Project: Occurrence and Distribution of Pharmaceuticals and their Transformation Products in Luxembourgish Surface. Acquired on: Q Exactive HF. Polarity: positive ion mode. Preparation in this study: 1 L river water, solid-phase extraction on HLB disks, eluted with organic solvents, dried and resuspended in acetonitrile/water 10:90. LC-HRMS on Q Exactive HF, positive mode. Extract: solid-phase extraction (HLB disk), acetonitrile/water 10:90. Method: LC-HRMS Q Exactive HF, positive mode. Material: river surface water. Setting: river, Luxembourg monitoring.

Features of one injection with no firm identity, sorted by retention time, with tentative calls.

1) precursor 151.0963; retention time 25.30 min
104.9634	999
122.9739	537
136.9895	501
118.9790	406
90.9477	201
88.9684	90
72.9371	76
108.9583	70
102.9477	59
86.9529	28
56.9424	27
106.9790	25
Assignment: Ion C6H15O4+, likely [M+H]+ of C6H14O4; structure open. Much of the strong signal is not assigned to this ion.

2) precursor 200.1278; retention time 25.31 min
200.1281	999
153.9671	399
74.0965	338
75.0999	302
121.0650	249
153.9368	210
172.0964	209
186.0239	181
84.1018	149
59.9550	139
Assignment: Ion C10H18NO3+, likely [M+H]+ of C10H17NO3; structure open.

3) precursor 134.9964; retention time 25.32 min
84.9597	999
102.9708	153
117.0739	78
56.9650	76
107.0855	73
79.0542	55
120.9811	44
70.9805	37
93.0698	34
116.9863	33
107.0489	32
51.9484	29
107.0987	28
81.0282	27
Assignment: Likely inorganic or metal-containing ion.
